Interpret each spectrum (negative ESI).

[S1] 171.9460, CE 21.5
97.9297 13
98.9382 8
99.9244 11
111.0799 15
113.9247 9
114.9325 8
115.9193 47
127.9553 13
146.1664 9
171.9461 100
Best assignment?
Reads as inorganic or metal-containing ion. Estimated probability 0.80. Retention 399 s.

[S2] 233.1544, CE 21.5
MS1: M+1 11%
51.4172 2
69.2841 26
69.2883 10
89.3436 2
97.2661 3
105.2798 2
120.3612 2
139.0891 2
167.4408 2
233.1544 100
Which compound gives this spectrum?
Composition C15H21O2-; not identified further. May be an in-source fragment. Retention 400 s.

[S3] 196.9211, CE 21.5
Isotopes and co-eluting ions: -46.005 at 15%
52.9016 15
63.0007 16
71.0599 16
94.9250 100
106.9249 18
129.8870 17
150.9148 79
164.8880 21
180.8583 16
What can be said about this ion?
Reads as inorganic or metal-containing ion. Estimated probability 0.80. Retention 400 s.

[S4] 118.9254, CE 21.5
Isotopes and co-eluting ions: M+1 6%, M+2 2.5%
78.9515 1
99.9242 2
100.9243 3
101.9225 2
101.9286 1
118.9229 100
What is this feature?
Reads as inorganic or metal-containing ion. Estimated probability 0.80. Retention 401 s.

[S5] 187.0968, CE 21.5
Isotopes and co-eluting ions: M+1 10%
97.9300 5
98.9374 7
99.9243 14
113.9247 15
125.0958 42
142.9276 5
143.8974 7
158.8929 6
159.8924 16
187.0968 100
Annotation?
Reads as inorganic or metal-containing ion. A better scan would help confirm this. Estimated probability 0.78. Retention 401 s.

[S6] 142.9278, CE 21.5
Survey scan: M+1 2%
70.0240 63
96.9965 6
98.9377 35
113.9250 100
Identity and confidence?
Reads as inorganic or metal-containing ion. A better scan would help confirm this. Estimated probability 0.78. Retention 403 s.

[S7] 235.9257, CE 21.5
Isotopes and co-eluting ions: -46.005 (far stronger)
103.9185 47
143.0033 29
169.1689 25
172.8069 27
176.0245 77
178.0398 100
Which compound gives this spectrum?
Reads as inorganic or metal-containing ion. A better scan would help confirm this. Estimated probability 0.78. Retention 403 s.

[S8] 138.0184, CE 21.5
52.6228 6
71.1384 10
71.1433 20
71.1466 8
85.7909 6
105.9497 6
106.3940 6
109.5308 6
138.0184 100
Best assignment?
Reads as inorganic or metal-containing ion. A better scan would help confirm this. Estimated probability 0.78. Retention 404 s.

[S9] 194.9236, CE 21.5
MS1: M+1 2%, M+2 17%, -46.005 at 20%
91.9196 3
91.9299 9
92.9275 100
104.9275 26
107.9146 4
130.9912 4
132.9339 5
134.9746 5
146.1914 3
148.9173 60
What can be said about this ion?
Reads as inorganic or metal-containing ion. Estimated probability 0.80. Retention 405 s.

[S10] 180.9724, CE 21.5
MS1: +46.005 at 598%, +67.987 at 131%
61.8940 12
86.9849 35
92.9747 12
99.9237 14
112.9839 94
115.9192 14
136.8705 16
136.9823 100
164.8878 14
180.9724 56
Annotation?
Reads as inorganic or metal-containing ion. Estimated probability 0.80. Retention 408 s.

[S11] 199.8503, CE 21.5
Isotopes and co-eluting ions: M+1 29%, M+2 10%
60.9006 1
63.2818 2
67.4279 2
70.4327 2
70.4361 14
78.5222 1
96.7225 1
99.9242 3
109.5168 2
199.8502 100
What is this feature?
Reads as inorganic or metal-containing ion. A better scan would help confirm this. Estimated probability 0.78. Retention 409 s.

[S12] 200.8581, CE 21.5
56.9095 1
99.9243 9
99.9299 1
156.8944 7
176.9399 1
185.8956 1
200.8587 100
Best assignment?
Reads as inorganic or metal-containing ion. Estimated probability 0.65. Retention 409 s.

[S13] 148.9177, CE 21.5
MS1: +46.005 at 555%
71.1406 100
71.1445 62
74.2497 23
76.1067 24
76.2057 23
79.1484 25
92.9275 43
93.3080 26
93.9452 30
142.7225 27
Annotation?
Reads as inorganic or metal-containing ion. A better scan would help confirm this. Estimated probability 0.78. Retention 409 s.

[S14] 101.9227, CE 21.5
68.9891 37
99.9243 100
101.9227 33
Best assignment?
Reads as inorganic or metal-containing ion. Estimated probability 0.65. The spectrum may be mixed. Retention 410 s.

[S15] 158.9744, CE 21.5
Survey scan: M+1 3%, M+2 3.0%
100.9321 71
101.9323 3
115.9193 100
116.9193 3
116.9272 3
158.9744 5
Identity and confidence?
Reads as inorganic or metal-containing ion. Estimated probability 0.80. Retention 412 s.

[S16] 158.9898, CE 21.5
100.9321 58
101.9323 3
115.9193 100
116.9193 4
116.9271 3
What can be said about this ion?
Reads as inorganic or metal-containing ion. Estimated probability 0.80. The spectrum may be mixed. Retention 413 s.

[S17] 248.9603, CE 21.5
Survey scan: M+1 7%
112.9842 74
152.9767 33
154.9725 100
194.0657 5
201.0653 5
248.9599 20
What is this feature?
Reads as inorganic or metal-containing ion. Estimated probability 0.80. Retention 413 s.

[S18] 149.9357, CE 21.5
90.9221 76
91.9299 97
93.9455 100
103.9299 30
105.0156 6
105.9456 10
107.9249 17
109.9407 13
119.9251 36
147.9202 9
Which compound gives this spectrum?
Reads as inorganic or metal-containing ion. Estimated probability 0.80. Retention 414 s.

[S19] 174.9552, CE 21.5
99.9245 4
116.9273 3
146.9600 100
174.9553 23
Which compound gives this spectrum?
Ion formula probably C4ClN2O4-. Estimated probability 0.63. Retention 414 s.
Candidates for C4HClN2O4 [M-H]-, with the chance of each: 1-chloro-1,3-diazinane-2,4,5,6-tetrone, O=C1NC(=O)N(Cl)C(=O)C1=O, p=13%; O=C1NC(=O)C(=O)N(Cl)C1=O (in silico), p=9%; not listed, p=78%
Peak formulas, by exact mass: 146.9600 = C3ClN2O3-; 174.9553 = C4ClN2O4- precursor

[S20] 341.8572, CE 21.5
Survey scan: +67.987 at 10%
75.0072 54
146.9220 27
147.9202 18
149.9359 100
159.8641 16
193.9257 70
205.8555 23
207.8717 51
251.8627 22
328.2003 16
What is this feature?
Reads as inorganic or metal-containing ion. Estimated probability 0.80. Retention 414 s.

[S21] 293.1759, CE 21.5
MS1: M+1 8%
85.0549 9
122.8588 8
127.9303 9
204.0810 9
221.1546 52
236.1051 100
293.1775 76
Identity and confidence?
Ion formula probably C17H25O4-. Estimated probability 0.79. Retention 415 s.
Peak formulas, by exact mass: 221.1546 = C14H21O2-; 236.1051 = C13H16O4-•; 293.1775 = C17H25O4- precursor

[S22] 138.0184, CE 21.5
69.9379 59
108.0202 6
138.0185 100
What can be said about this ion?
Reads as inorganic or metal-containing ion. A better scan would help confirm this. Estimated probability 0.78. Retention 415 s.

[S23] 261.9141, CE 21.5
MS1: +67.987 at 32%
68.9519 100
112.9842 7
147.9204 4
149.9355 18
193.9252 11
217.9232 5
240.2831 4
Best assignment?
Reads as inorganic or metal-containing ion. Estimated probability 0.80. Retention 415 s.

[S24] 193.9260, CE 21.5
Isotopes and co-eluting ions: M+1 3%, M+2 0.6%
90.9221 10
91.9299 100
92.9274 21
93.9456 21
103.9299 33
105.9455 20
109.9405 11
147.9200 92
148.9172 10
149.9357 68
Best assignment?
Reads as inorganic or metal-containing ion. Estimated probability 0.80. Retention 415 s.

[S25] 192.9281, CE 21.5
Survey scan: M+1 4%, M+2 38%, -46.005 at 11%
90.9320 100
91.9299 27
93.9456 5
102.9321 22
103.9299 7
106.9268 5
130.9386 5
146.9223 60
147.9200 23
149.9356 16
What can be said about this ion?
Reads as inorganic or metal-containing ion. Estimated probability 0.80. Retention 417 s.

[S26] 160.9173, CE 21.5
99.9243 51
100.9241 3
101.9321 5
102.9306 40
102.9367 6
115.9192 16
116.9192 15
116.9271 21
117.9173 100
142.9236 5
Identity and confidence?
Reads as inorganic or metal-containing ion. Estimated probability 0.80. The spectrum may be mixed. Retention 419 s.

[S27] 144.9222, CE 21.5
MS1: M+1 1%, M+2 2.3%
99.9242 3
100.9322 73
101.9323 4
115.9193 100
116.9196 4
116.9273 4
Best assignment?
Reads as inorganic or metal-containing ion. Estimated probability 0.80. Retention 420 s.

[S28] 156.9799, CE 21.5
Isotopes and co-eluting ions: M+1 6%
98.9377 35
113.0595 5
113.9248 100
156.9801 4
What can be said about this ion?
Reads as inorganic or metal-containing ion. Estimated probability 0.80. Retention 420 s.

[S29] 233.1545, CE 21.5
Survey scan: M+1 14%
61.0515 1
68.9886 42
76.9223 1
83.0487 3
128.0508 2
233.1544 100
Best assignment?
Ion formula probably C15H21O2-. A better scan would help confirm this. Retention 421 s.

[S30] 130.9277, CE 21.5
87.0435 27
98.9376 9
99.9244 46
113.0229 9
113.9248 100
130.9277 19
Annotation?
Reads as inorganic or metal-containing ion. Estimated probability 0.80. Retention 422 s.

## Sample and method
Sample origin: Solanum lycopersicum
Acquired on: Thermo Q Exactive Plus Orbitrap
Preparation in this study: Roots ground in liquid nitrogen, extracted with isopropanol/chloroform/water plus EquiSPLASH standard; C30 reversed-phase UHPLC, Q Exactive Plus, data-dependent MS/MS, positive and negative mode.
Treatment: hypoxia (48 h waterlogging)
Method: C30 reversed phase, negative mode
Strain: Moneymaker
Extract: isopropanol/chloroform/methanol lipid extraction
Material: roots
Data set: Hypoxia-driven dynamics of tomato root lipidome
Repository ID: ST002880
